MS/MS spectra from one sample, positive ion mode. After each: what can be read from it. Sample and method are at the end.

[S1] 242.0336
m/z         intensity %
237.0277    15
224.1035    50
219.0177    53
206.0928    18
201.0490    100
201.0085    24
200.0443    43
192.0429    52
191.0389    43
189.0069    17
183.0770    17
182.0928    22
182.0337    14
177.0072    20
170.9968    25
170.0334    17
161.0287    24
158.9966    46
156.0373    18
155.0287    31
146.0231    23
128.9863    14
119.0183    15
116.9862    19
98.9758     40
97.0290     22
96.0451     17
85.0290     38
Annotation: By mass alone: 97.0290 C5H5O2+, 96.0451 C5H6NO+, 85.0290 C4H5O2+. No confident formula. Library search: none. It comes off at 19 s.

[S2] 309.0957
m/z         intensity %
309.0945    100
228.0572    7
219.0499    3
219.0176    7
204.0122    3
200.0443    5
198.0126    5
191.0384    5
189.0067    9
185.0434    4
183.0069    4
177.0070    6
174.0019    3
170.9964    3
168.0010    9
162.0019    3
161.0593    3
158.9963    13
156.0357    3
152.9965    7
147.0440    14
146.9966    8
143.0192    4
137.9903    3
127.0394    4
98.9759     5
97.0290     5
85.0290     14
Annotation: Mass differences fit C6H10O5 to 147.0440. By mass alone: 127.0394 C6H7O3+, 97.0290 C5H5O2+, 85.0290 C4H5O2+. No confident formula. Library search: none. It comes off at 20 s.

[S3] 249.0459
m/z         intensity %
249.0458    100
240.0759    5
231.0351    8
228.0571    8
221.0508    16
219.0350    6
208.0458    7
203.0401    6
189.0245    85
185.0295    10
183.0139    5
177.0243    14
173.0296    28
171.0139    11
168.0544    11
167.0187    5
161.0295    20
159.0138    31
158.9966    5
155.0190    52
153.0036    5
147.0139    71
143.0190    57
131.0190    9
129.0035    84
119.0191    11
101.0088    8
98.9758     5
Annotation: Mass differences fit CO to 221.0508, C2H4O2 to 189.0245, CH2O2 + H2O to 185.0295. No confident formula. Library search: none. It comes off at 20 s.

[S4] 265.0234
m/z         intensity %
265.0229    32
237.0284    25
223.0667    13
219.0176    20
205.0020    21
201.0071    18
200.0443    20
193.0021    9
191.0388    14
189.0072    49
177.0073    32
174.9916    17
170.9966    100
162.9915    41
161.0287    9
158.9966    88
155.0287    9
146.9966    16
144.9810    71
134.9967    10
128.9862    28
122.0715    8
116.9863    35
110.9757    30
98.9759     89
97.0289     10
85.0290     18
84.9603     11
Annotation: Reads as calcium adduct ion (CaC7H13O8+). It comes off at 21 s.

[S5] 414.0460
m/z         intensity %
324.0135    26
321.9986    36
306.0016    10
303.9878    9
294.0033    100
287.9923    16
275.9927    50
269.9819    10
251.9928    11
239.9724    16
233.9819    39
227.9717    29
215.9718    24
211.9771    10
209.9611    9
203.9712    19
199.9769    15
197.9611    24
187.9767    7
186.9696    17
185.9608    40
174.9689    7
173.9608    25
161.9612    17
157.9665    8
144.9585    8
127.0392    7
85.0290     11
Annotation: Likely inorganic or metal-containing ion. It comes off at 23 s.

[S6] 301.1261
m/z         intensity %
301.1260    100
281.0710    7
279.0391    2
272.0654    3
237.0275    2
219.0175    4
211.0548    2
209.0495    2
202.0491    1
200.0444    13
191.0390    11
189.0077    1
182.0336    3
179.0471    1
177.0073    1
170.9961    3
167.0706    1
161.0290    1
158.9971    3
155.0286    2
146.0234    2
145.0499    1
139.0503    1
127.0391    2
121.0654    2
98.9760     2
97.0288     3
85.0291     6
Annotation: By mass alone: 145.0499 C6H9O4+, 139.0503 C6H7N2O2+, 121.0654 C8H9O+, 97.0288 C5H5O2+. No confident formula. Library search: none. It comes off at 24 s.

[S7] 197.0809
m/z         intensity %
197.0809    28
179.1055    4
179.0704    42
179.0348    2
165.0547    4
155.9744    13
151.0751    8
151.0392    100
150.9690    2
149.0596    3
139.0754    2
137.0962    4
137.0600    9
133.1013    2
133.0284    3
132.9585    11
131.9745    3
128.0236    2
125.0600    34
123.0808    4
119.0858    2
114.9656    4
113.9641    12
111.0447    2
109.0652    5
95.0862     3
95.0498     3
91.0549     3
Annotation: Tentatively beta-Hydroxypropiovanillone, COc1cc(C(=O)CCO)ccc1O (C10H12O4, [M+H]+). Class: Organooxygen compounds. It comes off at 27 s.
Peaks:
  109.0652 = C7H9O+
  125.0600 = C7H9O2+
  137.0600 = C8H9O2+
  151.0392 = C8H7O3+
  151.0751 = C9H11O2+
  179.0704 = C10H11O3+
  197.0809 = C10H13O4+ precursor
Candidates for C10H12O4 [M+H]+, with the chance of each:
  beta-Hydroxypropiovanillone, COc1cc(C(=O)CCO)ccc1O (0.56)
  3-hydroxy-1-(3-hydroxy-4-methoxyphenyl)propan-1-one, COc1ccc(C(=O)CCO)cc1O (0.03)
  other (0.41)

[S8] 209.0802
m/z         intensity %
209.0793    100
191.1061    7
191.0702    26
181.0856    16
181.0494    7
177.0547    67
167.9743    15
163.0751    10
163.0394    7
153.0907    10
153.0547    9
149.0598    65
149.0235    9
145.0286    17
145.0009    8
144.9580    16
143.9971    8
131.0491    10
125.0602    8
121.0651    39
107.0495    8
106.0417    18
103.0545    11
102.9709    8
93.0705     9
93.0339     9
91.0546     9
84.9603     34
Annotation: Mass differences fit H2O to 191.0702, CO to 181.0856, CH4O to 177.0547, C2H4O2 to 149.0598. Candidate ion formulas, none certain: C11H13O4+, score 0.87. Assuming C11H13O4+: main product ions: 191.0702 C11H11O3+, 181.0856 C10H13O3+, 181.0494 C9H9O4+, 177.0547 C10H9O3+, 163.0751 C10H11O2+, 163.0394 C9H7O3+, 153.0907 C9H13O2+, 153.0547 C8H9O3+, 149.0598 C9H9O2+, 149.0235 C8H5O3+, 145.0286 C9H5O2+, 131.0491 C9H7O+, 125.0602 C7H9O2+, 121.0651 C8H9O+, 107.0495 C7H7O+, 103.0545 C8H7+, 93.0705 C7H9+, 93.0339 C6H5O+, 91.0546 C7H7+. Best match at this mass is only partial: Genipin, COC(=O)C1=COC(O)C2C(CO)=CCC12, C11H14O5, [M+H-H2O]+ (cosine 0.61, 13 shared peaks). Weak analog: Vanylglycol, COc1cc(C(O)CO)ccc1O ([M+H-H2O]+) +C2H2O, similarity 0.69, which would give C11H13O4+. It comes off at 32 s.

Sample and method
Sample origin: Mus musculus
Instrument: Q Exactive
Study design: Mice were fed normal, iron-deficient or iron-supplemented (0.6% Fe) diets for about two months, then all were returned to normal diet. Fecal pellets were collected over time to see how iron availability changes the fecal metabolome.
Run details: extract: methanol-water (4:1); material: feces; method: C18 reverse phase, ESI positive, Q Exactive, microflow
Study: 09182020 Mouse diet study microflow
